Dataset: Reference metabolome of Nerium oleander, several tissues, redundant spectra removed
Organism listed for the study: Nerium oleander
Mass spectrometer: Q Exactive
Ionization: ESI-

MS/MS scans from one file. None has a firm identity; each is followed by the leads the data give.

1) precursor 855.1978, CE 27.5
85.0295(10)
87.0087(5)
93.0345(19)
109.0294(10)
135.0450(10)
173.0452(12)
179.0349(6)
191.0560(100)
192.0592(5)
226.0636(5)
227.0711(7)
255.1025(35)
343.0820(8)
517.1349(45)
Fragments with one fitting formula: 109.0294 C6H5O2-, 93.0345 C6H5O-, 87.0087 C3H3O3-, 85.0295 C4H5O2-. Formula: undetermined. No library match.

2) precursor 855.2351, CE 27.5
85.0295(8) [C4H5O2-]
87.0087(7) [C3H3O3-]
93.0344(28) [C6H5O-]
109.0294(9) [C6H5O2-]
111.0451(5) [C6H7O2-]
119.0500(4) [C8H7O-]
135.0450(28) [C8H7O2-]
173.0453(14) [C7H9O5-]
179.0348(16) [C9H7O4-]
191.0560(100) [C7H11O6-]
255.1025(22) [C16H15O3-]
343.0825(6) [C18H15O7-]
473.1452(5) [C24H25O10-]
517.1350(48) [C25H25O12-]
Tentative composition C41H43O20-.

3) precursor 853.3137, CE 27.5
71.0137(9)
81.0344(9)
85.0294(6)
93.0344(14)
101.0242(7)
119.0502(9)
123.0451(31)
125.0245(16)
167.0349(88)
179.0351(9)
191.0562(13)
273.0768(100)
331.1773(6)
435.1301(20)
Fragments with one fitting formula: 125.0245 C6H5O3-, 123.0451 C7H7O2-, 101.0242 C4H5O3-, 93.0344 C6H5O-, 85.0294 C4H5O2-, 81.0344 C5H5O-, 71.0137 C3H3O2-. Formula: undetermined. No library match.

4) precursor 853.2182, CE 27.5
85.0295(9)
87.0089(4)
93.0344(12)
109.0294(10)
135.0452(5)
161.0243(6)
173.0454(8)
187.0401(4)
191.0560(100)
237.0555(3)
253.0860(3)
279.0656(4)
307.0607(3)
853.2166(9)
Fragments with one fitting formula: 173.0454 C7H9O5-, 109.0294 C6H5O2-, 93.0344 C6H5O-, 85.0295 C4H5O2-. Formula: undetermined. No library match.

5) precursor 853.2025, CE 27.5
85.0294(5) [C4H5O2-]
93.0343(6) [C6H5O-]
133.0293(6) [C8H5O2-]
135.0452(4)
149.0606(4)
161.0241(4) [C9H5O3-]
191.0560(100) [C7H11O6-]
259.0250(4) [C13H7O6-]
353.0872(11) [C16H17O9-]
481.0981(16) [C21H21O13-]
Likely formula C37H42O23 ([M-H]-, ion C37H41O23-).

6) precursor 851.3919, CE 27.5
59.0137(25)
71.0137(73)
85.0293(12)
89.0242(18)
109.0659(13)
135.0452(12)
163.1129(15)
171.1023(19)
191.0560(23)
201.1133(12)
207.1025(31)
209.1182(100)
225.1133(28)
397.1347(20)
Fragments with one fitting formula: 171.1023 C9H15O3-, 163.1129 C11H15O-, 109.0659 C7H9O-, 89.0242 C3H5O3-, 85.0293 C4H5O2-, 71.0137 C3H3O2-, 59.0137 C2H3O2-. Formula: undetermined. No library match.

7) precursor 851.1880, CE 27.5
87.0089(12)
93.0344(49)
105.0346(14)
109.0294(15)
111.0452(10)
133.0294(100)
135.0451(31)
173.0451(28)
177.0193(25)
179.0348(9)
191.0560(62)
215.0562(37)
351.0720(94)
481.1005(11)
Fragments with one fitting formula: 111.0452 C6H7O2-, 109.0294 C6H5O2-, 93.0344 C6H5O-, 87.0089 C3H3O3-. Formula: undetermined. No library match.

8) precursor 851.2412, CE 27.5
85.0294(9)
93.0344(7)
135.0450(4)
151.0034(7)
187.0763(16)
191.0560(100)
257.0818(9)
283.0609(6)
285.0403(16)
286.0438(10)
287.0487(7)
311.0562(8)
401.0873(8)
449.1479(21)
Fragments with one fitting formula: 93.0344 C6H5O-, 85.0294 C4H5O2-. Formula: undetermined. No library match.

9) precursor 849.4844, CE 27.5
59.0138(16) [C2H3O2-]
71.0137(7) [C3H3O2-]
89.0244(7) [C3H5O3-]
97.0660(4) [C6H9O-]
101.0244(17) [C4H5O3-]
151.1127(16) [C10H15O-]
169.1235(64) [C10H17O2-]
213.1147(10)
242.2615(3)
255.2327(63) [C16H31O2-]
268.9217(3)
321.2781(3)
429.0399(3)
849.4840(100) [precursor]
Likely formula C42H74O17 ([M-H]-, ion C42H73O17-).

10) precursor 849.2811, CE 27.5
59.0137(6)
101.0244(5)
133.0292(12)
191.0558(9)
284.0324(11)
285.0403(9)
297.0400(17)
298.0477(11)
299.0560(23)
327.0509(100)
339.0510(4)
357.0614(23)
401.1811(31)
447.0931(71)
Fragments with one fitting formula: 101.0244 C4H5O3-, 59.0137 C2H3O2-. Formula: undetermined. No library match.

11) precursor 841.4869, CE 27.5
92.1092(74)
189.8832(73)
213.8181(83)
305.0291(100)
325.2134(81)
Tentative composition C44H74O13P-. Much of the strong signal is not assigned to this ion.

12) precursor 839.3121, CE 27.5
137.0243(23) [C7H5O3-]
149.0243(26) [C8H5O3-]
150.0322(79) [C8H6O3-•]
151.0401(17) [C8H7O3-]
165.0191(100) [C8H5O4-]
165.0555(62) [C9H9O3-]
166.0268(14) [C8H6O4-•]
179.0349(27) [C9H7O4-]
180.0427(63) [C9H8O4-•]
181.0506(23) [C9H9O4-]
191.0562(16) [C7H11O6-]
195.0662(71) [C10H11O4-]
225.0768(25) [C11H13O5-]
595.2197(12) [C32H35O11-]
[M-H]- of C43H52O17; a weak lead is 5'-Methoxyhedyotisol A, COc1cc(C(O)C(CO)Oc2c(OC)cc(C3OCC4C(c5cc(OC)c(OC(CO)C(O)c6cc(OC)c(O)c(OC)c6)c(OC)c5)OCC34)cc2OC)ccc1O or something close to it.
Chance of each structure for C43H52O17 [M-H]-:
  5'-Methoxyhedyotisol A, COc1cc(C(O)C(CO)Oc2c(OC)cc(C3OCC4C(c5cc(OC)c(OC(CO)C(O)c6cc(OC)c(O)c(OC)c6)c(OC)c5)OCC34)cc2OC)ccc1O: 0.22
  COc1cc(C(O)C(CO)Oc2c(OC)cc(C(O)C(CO)Oc3c(OC)cc(C4OCC5C(c6cc(OC)c(O)c(OC)c6)OCC45)cc3OC)cc2OC)ccc1O: 0.16
  COc1ccc(C(O)C(CO)Oc2c(OC)cc(C3OCC4C(c5cc(OC)c(OC(CO)C(O)c6cc(OC)c(O)c(OC)c6)c(OC)c5)OCC34)cc2OC)cc1O: 0.05
  other: 0.57

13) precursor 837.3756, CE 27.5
59.0138(100) [C2H3O2-]
71.0137(12) [C3H3O2-]
73.0293(6) [C3H5O2-]
85.0294(8) [C4H5O2-]
101.0243(13) [C4H5O3-]
113.0244(7) [C5H5O3-]
161.0454(6) [C6H9O5-]
331.1759(6) [C16H27O7-]
333.1918(5) [C16H29O7-]
373.1864(8) [C18H29O8-]
375.2020(11) [C18H31O8-]
Tentative composition C38H61O20-.

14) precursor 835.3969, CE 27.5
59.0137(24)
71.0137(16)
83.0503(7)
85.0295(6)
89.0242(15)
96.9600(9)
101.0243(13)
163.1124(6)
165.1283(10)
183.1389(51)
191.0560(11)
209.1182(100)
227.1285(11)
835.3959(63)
Fragments with one fitting formula: 165.1283 C11H17O-, 163.1124 C11H15O-, 101.0243 C4H5O3-, 89.0242 C3H5O3-, 85.0295 C4H5O2-, 83.0503 C5H7O-, 71.0137 C3H3O2-, 59.0137 C2H3O2-. Formula: undetermined. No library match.

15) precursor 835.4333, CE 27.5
59.0138(100) [C2H3O2-]
71.0138(20) [C3H3O2-]
73.0294(6) [C3H5O2-]
83.0138(3)
85.0295(11) [C4H5O2-]
101.0243(14) [C4H5O3-]
113.0244(10) [C5H5O3-]
161.0454(8) [C6H9O5-]
331.1762(12) [C16H27O7-]
373.1865(10) [C18H29O8-]
Tentative composition C40H67O18-.
